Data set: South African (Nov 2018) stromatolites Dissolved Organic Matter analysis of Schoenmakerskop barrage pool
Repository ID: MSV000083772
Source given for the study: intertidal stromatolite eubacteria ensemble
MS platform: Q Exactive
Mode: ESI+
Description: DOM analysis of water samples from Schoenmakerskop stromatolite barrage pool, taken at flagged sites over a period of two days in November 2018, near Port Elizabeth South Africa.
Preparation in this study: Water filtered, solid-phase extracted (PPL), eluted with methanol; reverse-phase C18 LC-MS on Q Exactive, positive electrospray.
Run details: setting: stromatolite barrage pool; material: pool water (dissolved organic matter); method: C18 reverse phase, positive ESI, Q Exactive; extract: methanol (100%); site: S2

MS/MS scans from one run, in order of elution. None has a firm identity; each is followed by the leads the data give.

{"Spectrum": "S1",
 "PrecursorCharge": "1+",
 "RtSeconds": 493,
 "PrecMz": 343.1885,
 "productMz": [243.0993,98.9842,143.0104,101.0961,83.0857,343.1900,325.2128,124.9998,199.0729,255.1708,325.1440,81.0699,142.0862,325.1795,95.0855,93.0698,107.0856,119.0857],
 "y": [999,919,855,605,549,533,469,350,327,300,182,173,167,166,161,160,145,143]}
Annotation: [M+H]+ of C14H31O7P; best candidate, uncertain: bis(2-butoxyethyl) 2-hydroxyethyl phosphate, CCCCOCCOP(=O)(OCCO)OCCOCCCC. Class: Organic phosphoric acids and derivatives. Estimated probability 0.55.
Structure candidates for C14H31O7P [M+H]+, most likely first: bis(2-butoxyethyl) 2-hydroxyethyl phosphate, CCCCOCCOP(=O)(OCCO)OCCOCCCC 55% | CCCCOCCOCCOP(=O)(O)OCCOCCCC (in silico) 5% | none of these 40%

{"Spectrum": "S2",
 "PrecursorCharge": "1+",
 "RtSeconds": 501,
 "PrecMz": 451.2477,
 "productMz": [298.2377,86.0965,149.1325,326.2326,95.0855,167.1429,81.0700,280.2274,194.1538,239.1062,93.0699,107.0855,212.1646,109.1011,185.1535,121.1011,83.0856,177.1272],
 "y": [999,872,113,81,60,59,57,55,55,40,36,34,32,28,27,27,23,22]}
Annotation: Formula candidates: C20H39N2O7S+ 0.13. By mass alone: 167.1429 C11H19O+, 149.1325 C11H17+, 95.0855 C7H11+, 86.0965 C5H12N+, 81.0700 C6H9+.

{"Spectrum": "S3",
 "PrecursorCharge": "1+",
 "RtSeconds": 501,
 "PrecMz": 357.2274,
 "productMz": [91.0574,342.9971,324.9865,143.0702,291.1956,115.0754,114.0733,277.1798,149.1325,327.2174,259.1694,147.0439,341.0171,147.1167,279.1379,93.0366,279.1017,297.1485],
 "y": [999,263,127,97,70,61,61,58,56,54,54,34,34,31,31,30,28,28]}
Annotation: By mass alone: 149.1325 C11H17+, 143.0702 C7H11O3+, 115.0754 C6H11O2+.

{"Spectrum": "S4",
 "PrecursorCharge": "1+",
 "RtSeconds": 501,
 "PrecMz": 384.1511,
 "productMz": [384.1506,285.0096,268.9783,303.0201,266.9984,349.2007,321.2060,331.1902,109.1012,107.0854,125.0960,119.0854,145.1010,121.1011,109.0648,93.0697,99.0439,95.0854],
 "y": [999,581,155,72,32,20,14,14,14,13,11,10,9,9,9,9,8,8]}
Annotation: Likely siloxane background ion. Estimated probability 0.95.

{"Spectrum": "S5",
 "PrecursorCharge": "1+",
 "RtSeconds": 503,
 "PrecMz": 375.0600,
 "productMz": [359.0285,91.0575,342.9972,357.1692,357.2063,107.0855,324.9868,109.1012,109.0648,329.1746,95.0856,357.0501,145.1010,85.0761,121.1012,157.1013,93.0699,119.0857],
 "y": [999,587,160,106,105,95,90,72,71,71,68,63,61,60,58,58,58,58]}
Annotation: Formula candidates: C12H15N4O8S+ 0.12. By mass alone: 145.1010 C11H13+, 109.1012 C8H13+, 109.0648 C7H9O+, 107.0855 C8H11+, 95.0856 C7H11+.

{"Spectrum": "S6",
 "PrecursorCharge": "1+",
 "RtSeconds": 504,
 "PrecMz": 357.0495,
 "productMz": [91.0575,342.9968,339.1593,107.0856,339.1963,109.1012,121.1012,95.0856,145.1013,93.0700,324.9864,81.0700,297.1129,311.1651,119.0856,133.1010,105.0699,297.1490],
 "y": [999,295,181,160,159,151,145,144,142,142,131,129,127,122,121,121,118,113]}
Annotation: By mass alone: 145.1013 C11H13+, 109.1012 C8H13+, 107.0856 C8H11+, 95.0856 C7H11+, 93.0700 C7H9+.

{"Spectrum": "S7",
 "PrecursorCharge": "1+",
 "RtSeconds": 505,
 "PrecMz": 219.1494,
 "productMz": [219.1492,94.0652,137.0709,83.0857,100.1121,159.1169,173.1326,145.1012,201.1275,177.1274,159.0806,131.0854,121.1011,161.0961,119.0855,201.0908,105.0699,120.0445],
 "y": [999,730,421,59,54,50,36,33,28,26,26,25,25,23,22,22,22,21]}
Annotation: [M+H]+ of C13H18N2O, probably 1-cyclohexyl-3-phenylurea, O=C(Nc1ccccc1)NC1CCCCC1. Estimated probability 0.77.
Structure candidates for C13H18N2O [M+H]+, most likely first: 1-cyclohexyl-3-phenylurea, O=C(Nc1ccccc1)NC1CCCCC1 77% | none of these 23%

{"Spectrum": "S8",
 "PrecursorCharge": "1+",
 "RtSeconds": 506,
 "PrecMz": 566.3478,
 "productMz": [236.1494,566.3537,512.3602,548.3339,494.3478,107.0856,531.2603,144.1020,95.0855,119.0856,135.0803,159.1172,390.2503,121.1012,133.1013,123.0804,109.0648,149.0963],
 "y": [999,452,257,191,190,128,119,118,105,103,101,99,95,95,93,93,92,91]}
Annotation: Formula candidates: C34H48NO6+ 0.90. By mass alone: 144.1020 C7H14NO2+, 135.0803 C9H11O+, 119.0856 C9H11+, 107.0856 C8H11+, 95.0855 C7H11+.

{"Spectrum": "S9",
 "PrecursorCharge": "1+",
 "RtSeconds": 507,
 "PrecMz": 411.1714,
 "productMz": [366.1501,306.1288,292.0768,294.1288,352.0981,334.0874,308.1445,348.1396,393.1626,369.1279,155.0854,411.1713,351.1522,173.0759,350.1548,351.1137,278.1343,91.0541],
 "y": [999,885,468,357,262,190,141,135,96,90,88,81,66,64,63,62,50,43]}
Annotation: Formula candidates: C23H24FN2O4+ 0.11. Neutral losses: CH3NO to 366.1501, C3H9N to 352.0981. By mass alone: 155.0854 C12H11+.

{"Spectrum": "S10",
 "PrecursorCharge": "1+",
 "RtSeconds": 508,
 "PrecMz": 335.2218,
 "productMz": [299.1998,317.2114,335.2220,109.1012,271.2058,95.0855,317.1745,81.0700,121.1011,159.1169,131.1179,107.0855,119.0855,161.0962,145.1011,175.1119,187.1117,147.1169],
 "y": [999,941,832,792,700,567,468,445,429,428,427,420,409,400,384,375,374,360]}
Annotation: Likely formula C20H30O4 ([M+H]+, ion C20H31O4+). Estimated probability 0.74.

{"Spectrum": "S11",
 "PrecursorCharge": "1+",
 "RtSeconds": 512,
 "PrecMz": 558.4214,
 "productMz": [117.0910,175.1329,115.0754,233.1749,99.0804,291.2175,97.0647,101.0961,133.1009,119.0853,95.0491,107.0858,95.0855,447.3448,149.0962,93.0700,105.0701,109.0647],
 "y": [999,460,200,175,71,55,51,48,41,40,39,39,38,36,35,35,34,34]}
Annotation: [M+NH4]+ of C27H56O10; best candidate, uncertain: PPG (9), CC(O)COC(C)COC(C)COC(C)COC(C)COC(C)COC(C)COC(C)COC(C)CO. Estimated probability 0.65.
Structure candidates for C27H56O10 [M+NH4]+, most likely first: PPG (9), CC(O)COC(C)COC(C)COC(C)COC(C)COC(C)COC(C)COC(C)COC(C)CO 65% | none of these 35%

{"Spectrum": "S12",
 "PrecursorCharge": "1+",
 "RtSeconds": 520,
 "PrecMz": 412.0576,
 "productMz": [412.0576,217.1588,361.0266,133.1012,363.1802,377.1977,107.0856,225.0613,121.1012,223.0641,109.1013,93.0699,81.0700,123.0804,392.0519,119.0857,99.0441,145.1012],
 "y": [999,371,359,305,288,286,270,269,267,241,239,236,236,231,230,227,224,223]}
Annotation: Ion formula C17H13F3N3O4S+; adduct and structure open. A better scan would help confirm this.

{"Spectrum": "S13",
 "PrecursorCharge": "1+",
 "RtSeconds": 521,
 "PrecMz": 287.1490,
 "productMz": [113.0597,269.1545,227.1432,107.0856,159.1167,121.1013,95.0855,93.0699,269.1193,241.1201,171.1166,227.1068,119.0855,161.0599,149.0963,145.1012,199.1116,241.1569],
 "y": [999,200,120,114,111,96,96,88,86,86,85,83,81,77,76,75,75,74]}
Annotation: Likely formula C14H22O6 ([M+H]+, ion C14H23O6+). Estimated probability 0.75.
Structure candidates for C14H22O6 [M+H]+, most likely first: C=C(C)C(=O)OCCOCCOCCOC(=O)C(=C)C 27% | none of these 73%

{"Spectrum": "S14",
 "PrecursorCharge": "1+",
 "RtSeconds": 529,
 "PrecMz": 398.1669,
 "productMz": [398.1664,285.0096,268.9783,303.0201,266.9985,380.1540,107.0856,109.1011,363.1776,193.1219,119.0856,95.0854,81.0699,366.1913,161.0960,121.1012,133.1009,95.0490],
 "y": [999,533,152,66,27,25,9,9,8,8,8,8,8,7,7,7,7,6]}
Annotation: Likely siloxane background ion. Estimated probability 0.95.

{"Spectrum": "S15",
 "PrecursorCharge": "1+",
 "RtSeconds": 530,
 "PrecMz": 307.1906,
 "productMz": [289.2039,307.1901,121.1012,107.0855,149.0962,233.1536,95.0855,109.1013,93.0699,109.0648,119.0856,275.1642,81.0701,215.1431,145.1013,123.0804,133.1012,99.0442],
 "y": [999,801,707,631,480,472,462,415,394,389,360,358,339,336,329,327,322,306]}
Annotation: Ion formula C18H27O4+; adduct and structure open. Estimated probability 0.99.
